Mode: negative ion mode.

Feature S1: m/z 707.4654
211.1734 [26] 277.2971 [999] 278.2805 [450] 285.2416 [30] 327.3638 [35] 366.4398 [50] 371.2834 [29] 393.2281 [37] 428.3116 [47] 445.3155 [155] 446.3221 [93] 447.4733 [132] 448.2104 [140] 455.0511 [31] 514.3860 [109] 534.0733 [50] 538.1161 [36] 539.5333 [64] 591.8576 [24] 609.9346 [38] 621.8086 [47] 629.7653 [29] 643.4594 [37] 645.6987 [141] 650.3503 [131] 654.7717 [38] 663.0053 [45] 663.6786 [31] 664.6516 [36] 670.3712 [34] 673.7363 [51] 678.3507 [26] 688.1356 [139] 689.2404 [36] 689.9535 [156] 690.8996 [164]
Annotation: Ion formula probably C40H68O8P-. A better scan would help confirm this. Much of the strong signal is not assigned to this ion. Retention 93.3 min. CE 35.

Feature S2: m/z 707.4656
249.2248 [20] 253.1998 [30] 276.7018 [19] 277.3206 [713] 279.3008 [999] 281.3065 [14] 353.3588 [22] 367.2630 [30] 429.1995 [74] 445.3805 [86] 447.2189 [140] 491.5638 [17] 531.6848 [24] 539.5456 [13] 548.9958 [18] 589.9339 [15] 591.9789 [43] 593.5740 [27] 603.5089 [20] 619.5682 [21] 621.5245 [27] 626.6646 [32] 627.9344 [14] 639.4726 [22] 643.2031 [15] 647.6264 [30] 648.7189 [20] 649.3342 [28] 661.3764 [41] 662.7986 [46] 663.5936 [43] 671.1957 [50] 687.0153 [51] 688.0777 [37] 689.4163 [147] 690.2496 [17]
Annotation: Ion formula probably C40H68O8P-. A better scan would help confirm this. Much of the strong signal is not assigned to this ion. Retention 93.3 min. CE 35.

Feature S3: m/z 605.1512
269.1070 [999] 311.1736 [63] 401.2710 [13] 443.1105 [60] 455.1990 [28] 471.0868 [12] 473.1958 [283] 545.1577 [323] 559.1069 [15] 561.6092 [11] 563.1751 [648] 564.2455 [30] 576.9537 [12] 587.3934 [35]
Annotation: Composition C28H29O15-; not identified further. A better scan would help confirm this. Much of the strong signal is not assigned to this ion. Retention 93.4 min. CE 35.

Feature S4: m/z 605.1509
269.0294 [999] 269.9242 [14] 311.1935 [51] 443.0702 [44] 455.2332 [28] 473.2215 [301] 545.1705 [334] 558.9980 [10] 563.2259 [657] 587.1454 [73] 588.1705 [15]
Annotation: Ion formula probably C28H29O15-. A better scan would help confirm this. Retention 93.5 min. CE 35.

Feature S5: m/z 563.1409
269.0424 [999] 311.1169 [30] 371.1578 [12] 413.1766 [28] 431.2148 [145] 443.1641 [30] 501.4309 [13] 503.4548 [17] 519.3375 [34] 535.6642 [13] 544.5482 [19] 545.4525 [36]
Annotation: Composition C26H27O14-; not identified further. A better scan would help confirm this. Much of the strong signal is not assigned to this ion. Retention 93.5 min. CE 35.

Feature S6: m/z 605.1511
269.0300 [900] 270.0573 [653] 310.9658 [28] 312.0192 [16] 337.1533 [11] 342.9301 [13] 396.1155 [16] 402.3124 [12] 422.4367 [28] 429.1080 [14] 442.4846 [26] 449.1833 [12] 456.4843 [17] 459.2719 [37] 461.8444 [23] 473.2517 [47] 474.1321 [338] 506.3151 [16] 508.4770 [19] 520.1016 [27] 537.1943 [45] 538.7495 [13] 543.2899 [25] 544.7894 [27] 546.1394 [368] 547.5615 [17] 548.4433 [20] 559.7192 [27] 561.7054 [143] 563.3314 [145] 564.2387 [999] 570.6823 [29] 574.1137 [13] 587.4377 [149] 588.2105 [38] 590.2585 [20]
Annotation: Ion formula probably C28H29O15-. Retention 93.6 min. CE 35.

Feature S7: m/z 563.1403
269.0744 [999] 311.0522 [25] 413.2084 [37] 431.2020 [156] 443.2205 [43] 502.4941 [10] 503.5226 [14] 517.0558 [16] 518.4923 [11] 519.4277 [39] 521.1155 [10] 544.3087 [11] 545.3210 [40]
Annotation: Composition C26H27O14-; not identified further. A better scan would help confirm this. Much of the strong signal is not assigned to this ion. Retention 93.6 min. CE 35.

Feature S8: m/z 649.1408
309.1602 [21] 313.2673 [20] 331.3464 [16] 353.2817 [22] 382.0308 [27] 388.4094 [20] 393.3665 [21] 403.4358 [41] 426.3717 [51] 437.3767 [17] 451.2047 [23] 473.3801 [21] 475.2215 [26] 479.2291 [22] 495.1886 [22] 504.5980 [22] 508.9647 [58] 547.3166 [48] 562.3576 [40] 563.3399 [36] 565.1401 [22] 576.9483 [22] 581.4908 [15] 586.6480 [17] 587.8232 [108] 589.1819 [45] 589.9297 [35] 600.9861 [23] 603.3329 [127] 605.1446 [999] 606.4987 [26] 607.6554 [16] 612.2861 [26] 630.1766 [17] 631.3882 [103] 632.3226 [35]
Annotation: Ion formula probably C29H29O17-. Retention 93.6 min. CE 35.

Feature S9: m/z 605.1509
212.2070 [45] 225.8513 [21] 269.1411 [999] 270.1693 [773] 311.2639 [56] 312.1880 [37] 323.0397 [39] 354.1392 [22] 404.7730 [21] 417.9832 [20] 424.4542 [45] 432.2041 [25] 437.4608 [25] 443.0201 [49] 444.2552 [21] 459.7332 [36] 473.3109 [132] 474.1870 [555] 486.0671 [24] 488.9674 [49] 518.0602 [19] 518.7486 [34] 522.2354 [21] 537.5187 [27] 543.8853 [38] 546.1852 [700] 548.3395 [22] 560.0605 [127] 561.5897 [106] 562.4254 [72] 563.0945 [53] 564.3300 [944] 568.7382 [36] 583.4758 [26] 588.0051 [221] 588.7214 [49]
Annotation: Ion formula probably C28H29O15-. A better scan would help confirm this. Much of the strong signal is not assigned to this ion. Retention 93.6 min. CE 35.

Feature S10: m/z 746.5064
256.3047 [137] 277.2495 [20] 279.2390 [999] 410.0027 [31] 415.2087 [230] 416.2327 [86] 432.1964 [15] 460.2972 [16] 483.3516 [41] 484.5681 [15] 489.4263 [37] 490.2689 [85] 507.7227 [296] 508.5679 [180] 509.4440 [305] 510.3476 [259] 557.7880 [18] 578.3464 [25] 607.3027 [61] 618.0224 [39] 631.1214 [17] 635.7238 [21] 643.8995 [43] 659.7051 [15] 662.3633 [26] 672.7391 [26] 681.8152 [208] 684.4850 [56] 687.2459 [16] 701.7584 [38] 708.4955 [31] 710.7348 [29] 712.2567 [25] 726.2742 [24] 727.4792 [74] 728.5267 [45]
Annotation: Tentatively Soblidotin, CCC(C)C(C(CC(=O)N1CCCC1C(OC)C(C)C(=O)NCCc1ccccc1)OC)N(C)C(=O)C(NC(=O)C(C(C)C)N(C)C)C(C)C or a related isomer (C39H67N5O6, [M+HCOO]-). Estimated probability 0.56. Retention 93.7 min. CE 35.
Peaks: 279.2390 C12H31N4O3-; 415.2087 C19H31N2O8-; 509.4440 C29H57N4O3-; 510.3476 C31H46N2O4-•
Ranked candidates for C39H67N5O6 [M+HCOO]-: Soblidotin, CCC(C)C(C(CC(=O)N1CCCC1C(OC)C(C)C(=O)NCCc1ccccc1)OC)N(C)C(=O)C(NC(=O)C(C(C)C)N(C)C)C(C)C 0.56; something else 0.44

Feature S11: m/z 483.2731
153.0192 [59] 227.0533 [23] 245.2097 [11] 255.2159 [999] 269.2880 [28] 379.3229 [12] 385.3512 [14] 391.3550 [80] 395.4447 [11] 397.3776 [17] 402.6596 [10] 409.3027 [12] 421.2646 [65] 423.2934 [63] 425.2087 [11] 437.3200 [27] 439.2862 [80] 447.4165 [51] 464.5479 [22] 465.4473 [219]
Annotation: Ion formula probably C22H44O9P-. A better scan would help confirm this. Much of the strong signal is not assigned to this ion. Retention 93.7 min. CE 35.

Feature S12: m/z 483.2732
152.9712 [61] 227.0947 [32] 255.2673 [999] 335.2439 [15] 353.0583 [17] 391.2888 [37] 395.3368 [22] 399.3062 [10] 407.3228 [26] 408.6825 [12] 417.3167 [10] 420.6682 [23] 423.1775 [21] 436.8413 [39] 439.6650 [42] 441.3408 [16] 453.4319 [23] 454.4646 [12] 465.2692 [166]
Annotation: Ion formula probably C22H44O9P-. A better scan would help confirm this. Retention 93.7 min. CE 35.

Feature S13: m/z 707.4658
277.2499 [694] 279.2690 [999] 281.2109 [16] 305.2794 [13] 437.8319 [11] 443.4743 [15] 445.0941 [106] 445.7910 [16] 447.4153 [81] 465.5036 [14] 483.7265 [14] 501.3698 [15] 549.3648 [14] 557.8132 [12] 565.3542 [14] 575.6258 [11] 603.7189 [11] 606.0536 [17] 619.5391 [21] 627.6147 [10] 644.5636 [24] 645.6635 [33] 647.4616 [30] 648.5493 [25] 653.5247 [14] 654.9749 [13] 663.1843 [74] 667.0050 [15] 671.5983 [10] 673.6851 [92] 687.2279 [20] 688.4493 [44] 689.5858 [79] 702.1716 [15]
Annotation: Candidate ion formulas, none certain: C42H63N2O7- (46% of fragment height). Retention 94.0 min. CE 35.

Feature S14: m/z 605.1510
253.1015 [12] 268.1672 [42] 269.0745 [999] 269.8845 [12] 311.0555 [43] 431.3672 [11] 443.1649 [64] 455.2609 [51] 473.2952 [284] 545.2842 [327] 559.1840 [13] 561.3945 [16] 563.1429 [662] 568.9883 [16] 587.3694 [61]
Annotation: Ion formula probably C28H29O15-. Much of the strong signal is not assigned to this ion. Retention 94.1 min. CE 35.

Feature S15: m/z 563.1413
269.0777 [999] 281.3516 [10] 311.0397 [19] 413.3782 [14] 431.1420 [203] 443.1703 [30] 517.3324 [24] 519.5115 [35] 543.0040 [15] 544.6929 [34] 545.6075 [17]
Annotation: Composition C26H27O14-; not identified further. A better scan would help confirm this. Much of the strong signal is not assigned to this ion. Retention 94.1 min. CE 35.

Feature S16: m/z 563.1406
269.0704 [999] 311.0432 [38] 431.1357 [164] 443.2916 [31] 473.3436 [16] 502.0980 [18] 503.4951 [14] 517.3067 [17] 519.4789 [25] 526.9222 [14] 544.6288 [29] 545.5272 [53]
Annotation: Composition C26H27O14-; not identified further. A better scan would help confirm this. Much of the strong signal is not assigned to this ion. Retention 94.2 min. CE 35.

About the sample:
Listed for the study as a whole: Petroselinum crispum, blank sample
Mass spectrometer: LTQ-FT (Thermo Fisher Scientific)
Run details: treatment: greenhouse grown; tissue: shoot; organism: Petroselinum crispum; cultivar: Paramount
Data set: LC-MS analysis of parsley
Accession: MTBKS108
